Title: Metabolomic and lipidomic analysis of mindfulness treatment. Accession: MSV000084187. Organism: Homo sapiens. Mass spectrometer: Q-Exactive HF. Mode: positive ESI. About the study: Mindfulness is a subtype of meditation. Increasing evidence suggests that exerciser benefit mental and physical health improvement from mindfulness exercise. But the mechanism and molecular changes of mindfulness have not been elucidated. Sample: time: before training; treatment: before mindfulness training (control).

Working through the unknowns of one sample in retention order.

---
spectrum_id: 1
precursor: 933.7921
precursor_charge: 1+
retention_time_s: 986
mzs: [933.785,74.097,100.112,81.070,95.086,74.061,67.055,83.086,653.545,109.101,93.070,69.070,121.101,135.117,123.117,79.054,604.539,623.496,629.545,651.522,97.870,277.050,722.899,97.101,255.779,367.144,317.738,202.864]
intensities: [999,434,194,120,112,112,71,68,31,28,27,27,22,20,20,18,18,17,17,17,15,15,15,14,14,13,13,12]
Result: By mass alone: 121.101 C9H13+, 109.101 C8H13+, 100.112 C6H14N+, 95.086 C7H11+, 93.070 C7H9+, 83.086 C6H11+, 81.070 C6H9+, 74.097 C4H12N+, 74.061 C3H8NO+, 69.070 C5H9+, 67.055 C5H7+.

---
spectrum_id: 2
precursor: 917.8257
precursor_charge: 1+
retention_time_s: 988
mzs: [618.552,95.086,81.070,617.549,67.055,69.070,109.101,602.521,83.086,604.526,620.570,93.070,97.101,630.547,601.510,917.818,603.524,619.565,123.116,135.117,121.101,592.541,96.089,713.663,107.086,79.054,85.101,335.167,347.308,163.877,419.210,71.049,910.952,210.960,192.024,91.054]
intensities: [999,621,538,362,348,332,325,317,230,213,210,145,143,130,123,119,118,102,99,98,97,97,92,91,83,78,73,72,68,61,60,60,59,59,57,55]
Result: Ion formula C57H109N2O6+; adduct and structure open. This ion alone may not settle the call. Estimated probability 0.96.
Fragment ions: 67.055 C5H7+ | 69.070 C5H9+ | 71.049 C4H7O+ | 79.054 C6H7+ | 81.070 C6H9+ | 83.086 C6H11+ | 85.101 C6H13+ | 91.054 C7H7+ | 93.070 C7H9+ | 95.086 C7H11+ | 97.101 C7H13+ | 107.086 C8H11+ | 109.101 C8H13+ | 121.101 C9H13+ | 123.116 C9H15+ | 135.117 C10H15+ | 630.547 C40H72NO4+ | 917.818 C57H109N2O6+ (precursor)

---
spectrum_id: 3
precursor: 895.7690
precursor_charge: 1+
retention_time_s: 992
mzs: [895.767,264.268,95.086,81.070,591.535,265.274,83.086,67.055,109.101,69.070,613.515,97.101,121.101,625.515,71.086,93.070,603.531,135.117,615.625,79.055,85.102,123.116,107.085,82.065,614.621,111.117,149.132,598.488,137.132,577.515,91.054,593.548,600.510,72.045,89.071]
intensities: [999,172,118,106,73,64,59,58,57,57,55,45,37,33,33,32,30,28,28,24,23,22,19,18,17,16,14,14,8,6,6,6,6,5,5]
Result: By mass alone: 149.132 C11H17+, 135.117 C10H15+, 123.116 C9H15+, 121.101 C9H13+, 111.117 C8H15+, 109.101 C8H13+, 107.085 C8H11+, 97.101 C7H13+, 95.086 C7H11+, 93.070 C7H9+, 85.102 C6H13+, 83.086 C6H11+, 82.065 C5H8N+, 81.070 C6H9+, 79.055 C6H7+, 71.086 C5H11+, 69.070 C5H9+, 67.055 C5H7+.

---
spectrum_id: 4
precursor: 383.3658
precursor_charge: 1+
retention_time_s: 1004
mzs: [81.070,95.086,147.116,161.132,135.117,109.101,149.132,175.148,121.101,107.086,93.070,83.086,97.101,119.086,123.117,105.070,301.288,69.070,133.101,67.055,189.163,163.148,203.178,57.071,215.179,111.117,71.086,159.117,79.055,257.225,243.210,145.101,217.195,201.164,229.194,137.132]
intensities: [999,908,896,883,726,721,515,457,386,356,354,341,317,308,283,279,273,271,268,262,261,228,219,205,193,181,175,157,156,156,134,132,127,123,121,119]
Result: Formula candidates: C28H47+, score 0.89. If C28H47+: fragment formulas: 243.210 C18H27+, 217.195 C16H25+, 215.179 C16H23+, 201.164 C15H21+, 175.148 C13H19+, 163.148 C12H19+, 161.132 C12H17+, 159.117 C12H15+, 149.132 C11H17+, 147.116 C11H15+, 145.101 C11H13+, 137.132 C10H17+, 135.117 C10H15+, 133.101 C10H13+, 123.117 C9H15+, 121.101 C9H13+, 119.086 C9H11+, 111.117 C8H15+, 109.101 C8H13+, 107.086 C8H11+, 105.070 C8H9+, 97.101 C7H13+, 95.086 C7H11+, 93.070 C7H9+, 83.086 C6H11+, 81.070 C6H9+, 79.055 C6H7+, 71.086 C5H11+, 69.070 C5H9+, 67.055 C5H7+, 57.071 C4H9+.

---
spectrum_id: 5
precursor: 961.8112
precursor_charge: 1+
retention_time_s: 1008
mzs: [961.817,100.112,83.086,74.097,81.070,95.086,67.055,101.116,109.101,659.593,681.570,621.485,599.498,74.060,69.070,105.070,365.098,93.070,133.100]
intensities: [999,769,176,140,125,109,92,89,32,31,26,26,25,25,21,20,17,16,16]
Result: By mass alone: 100.112 C6H14N+, 95.086 C7H11+, 83.086 C6H11+, 81.070 C6H9+, 74.097 C4H12N+, 67.055 C5H7+.

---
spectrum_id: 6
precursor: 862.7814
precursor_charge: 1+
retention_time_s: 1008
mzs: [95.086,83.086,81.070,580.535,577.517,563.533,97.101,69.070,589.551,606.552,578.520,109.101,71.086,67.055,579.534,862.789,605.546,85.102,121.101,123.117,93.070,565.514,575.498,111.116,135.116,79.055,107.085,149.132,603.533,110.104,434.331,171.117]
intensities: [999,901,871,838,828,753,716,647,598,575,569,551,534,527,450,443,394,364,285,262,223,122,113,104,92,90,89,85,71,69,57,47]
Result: C54H104NO6+; most likely C54H100O6 as [M+NH4]+. No structure assigned. Estimated probability 0.76.
Fragment ions: 67.055 C5H7+ | 69.070 C5H9+ | 71.086 C5H11+ | 79.055 C6H7+ | 81.070 C6H9+ | 83.086 C6H11+ | 85.102 C6H13+ | 93.070 C7H9+ | 95.086 C7H11+ | 97.101 C7H13+ | 107.085 C8H11+ | 109.101 C8H13+ | 111.116 C8H15+ | 121.101 C9H13+ | 123.117 C9H15+ | 135.116 C10H15+ | 149.132 C11H17+ | 171.117 C13H15+ | 577.517 C37H69O4+ | 579.534 C37H71O4+ | 603.533 C39H71O4+ | 862.789 C54H104NO6+ (precursor)

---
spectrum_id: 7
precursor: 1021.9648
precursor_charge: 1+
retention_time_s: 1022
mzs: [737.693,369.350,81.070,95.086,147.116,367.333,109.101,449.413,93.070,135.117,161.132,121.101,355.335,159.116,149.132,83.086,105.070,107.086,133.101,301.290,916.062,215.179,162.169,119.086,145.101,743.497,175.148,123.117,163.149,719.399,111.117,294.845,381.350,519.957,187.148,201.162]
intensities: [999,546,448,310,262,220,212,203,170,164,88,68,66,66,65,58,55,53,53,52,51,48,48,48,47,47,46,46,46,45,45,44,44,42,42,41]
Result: By mass alone: 161.132 C12H17+, 147.116 C11H15+, 135.117 C10H15+, 121.101 C9H13+, 109.101 C8H13+, 107.086 C8H11+, 105.070 C8H9+, 95.086 C7H11+, 93.070 C7H9+, 83.086 C6H11+, 81.070 C6H9+.

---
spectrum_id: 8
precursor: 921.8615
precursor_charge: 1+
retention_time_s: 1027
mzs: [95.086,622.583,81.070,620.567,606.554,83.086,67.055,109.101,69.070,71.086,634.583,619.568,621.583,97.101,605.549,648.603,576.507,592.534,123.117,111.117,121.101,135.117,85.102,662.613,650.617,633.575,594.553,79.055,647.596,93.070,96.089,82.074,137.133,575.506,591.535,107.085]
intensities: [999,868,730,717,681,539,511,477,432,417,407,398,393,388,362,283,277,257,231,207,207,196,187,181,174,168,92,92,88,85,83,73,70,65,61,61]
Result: By mass alone: 137.133 C10H17+, 135.117 C10H15+, 123.117 C9H15+, 121.101 C9H13+, 111.117 C8H15+, 109.101 C8H13+, 107.085 C8H11+, 97.101 C7H13+, 95.086 C7H11+, 93.070 C7H9+, 85.102 C6H13+, 83.086 C6H11+, 81.070 C6H9+, 79.055 C6H7+, 71.086 C5H11+, 69.070 C5H9+, 67.055 C5H7+.

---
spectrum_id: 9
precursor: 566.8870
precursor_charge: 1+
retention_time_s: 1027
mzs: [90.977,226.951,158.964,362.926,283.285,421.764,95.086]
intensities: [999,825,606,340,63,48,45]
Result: Reads as inorganic or metal-containing ion. Estimated probability 0.80.

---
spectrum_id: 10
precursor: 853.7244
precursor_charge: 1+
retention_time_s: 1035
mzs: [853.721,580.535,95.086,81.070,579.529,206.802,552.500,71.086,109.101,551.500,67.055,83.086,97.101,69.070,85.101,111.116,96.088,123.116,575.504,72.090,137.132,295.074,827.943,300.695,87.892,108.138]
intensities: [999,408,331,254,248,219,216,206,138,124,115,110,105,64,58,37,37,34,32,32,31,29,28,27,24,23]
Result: By mass alone: 137.132 C10H17+, 111.116 C8H15+, 109.101 C8H13+, 97.101 C7H13+, 95.086 C7H11+, 85.101 C6H13+, 83.086 C6H11+, 81.070 C6H9+, 71.086 C5H11+, 69.070 C5H9+, 67.055 C5H7+.

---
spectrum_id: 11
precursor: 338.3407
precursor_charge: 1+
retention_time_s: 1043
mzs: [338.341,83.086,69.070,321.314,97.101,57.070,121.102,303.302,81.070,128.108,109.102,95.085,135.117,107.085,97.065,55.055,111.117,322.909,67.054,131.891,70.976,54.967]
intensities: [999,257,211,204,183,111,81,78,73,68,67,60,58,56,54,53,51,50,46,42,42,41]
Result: Likely the lipid FA 22:1 amide (C22H43NO, [M+H]+). Estimated probability 0.81.
Fragment ions: 55.055 C4H7+ | 57.070 C4H9+ | 67.054 C5H7+ | 69.070 C5H9+ | 81.070 C6H9+ | 83.086 C6H11+ | 95.085 C7H11+ | 97.065 C6H9O+ | 97.101 C7H13+ | 107.085 C8H11+ | 109.102 C8H13+ | 111.117 C8H15+ | 121.102 C9H13+ | 128.108 C7H14NO+ | 135.117 C10H15+ | 338.341 C22H44NO+ (precursor)

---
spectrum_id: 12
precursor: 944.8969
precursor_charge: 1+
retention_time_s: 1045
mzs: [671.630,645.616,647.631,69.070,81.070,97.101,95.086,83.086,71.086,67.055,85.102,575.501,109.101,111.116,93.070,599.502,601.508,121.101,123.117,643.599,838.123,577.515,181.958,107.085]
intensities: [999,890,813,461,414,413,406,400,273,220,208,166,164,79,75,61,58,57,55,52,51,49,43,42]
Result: Best ion formula, uncertain: C61H118NO5+. This scan alone may not settle the call. Estimated probability 0.69.
Fragment ions: 67.055 C5H7+ | 69.070 C5H9+ | 71.086 C5H11+ | 81.070 C6H9+ | 83.086 C6H11+ | 85.102 C6H13+ | 93.070 C7H9+ | 95.086 C7H11+ | 97.101 C7H13+ | 107.085 C8H11+ | 109.101 C8H13+ | 111.116 C8H15+ | 121.101 C9H13+ | 123.117 C9H15+

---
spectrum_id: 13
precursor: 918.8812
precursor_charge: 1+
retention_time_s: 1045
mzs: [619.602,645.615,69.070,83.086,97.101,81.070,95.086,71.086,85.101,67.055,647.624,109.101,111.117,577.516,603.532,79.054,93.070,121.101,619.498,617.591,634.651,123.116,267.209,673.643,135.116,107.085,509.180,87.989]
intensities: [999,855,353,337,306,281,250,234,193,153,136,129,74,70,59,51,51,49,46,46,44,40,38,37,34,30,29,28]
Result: C59H116NO5+; most likely C59H112O5 as [M+NH4]+. No structure assigned. Estimated probability 0.73.
Fragment ions: 67.055 C5H7+ | 69.070 C5H9+ | 71.086 C5H11+ | 79.054 C6H7+ | 81.070 C6H9+ | 83.086 C6H11+ | 85.101 C6H13+ | 93.070 C7H9+ | 95.086 C7H11+ | 97.101 C7H13+ | 109.101 C8H13+ | 111.117 C8H15+ | 121.101 C9H13+ | 619.602 C41H79O3+ | 634.651 C42H84NO2+

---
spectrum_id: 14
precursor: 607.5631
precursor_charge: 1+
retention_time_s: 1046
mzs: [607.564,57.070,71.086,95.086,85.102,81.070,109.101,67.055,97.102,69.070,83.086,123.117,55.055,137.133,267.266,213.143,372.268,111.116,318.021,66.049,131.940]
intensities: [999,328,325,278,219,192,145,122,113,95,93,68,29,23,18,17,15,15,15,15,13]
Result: C39H75O4+; most likely C39H76O5 as [M+H-H2O]+. No structure assigned. Likely class: Glycerolipids. Estimated probability 0.88.
Fragment ions: 55.055 C4H7+ | 57.070 C4H9+ | 67.055 C5H7+ | 69.070 C5H9+ | 71.086 C5H11+ | 81.070 C6H9+ | 83.086 C6H11+ | 85.102 C6H13+ | 95.086 C7H11+ | 97.102 C7H13+ | 109.101 C8H13+ | 111.116 C8H15+ | 123.117 C9H15+ | 137.133 C10H17+ | 607.564 C39H75O4+ (precursor)

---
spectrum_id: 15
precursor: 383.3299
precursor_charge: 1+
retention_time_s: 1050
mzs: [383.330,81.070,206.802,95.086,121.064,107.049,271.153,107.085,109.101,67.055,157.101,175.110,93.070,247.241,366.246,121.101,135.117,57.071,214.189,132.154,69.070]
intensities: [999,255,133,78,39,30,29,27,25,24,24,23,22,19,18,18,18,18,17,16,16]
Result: C27H43O+; most likely C27H42O as [M+H]+. No structure assigned. Likely class: Steroids and steroid derivatives. Estimated probability 0.78.
Fragment ions: 57.071 C4H9+ | 67.055 C5H7+ | 69.070 C5H9+ | 81.070 C6H9+ | 93.070 C7H9+ | 95.086 C7H11+ | 107.049 C7H7O+ | 107.085 C8H11+ | 109.101 C8H13+ | 121.064 C8H9O+ | 121.101 C9H13+ | 135.117 C10H15+ | 157.101 C12H13+ | 247.241 C18H31+ | 383.330 C27H43O+ (precursor)
Candidates for C27H42O [M+H]+, with the chance of each: 3,5-cholestadien-7-one, CC(C)CCCC(C)C1CCC2C3C(=O)C=C4C=CCCC4(C)C3CCC12C 25% | CC(C)CCCC(C)C1CCC2C3=CC=C4CC(=O)CCC4(C)C3CCC21C 17% | CC(C)CCCC(C)C1CCC2C3CC=C4C(=O)C=CCC4(C)C3CCC12C 4% | CC(C)CCCC(C)C1CCC2C3CC(=O)C4=CC=CCC4(C)C3CCC12C 4% | something else 50%

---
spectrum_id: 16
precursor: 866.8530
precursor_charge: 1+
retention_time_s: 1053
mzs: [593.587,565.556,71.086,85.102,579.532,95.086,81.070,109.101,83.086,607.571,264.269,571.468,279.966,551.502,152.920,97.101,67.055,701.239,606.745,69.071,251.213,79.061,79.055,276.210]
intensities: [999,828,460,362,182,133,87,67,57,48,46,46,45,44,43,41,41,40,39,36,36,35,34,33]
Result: Best ion formula, uncertain: C55H112NO5+.
Fragment ions: 67.055 C5H7+ | 71.086 C5H11+ | 81.070 C6H9+ | 83.086 C6H11+ | 85.102 C6H13+ | 95.086 C7H11+ | 97.101 C7H13+ | 109.101 C8H13+ | 264.269 C18H34N+ | 565.556 C37H73O3+ | 593.587 C39H77O3+
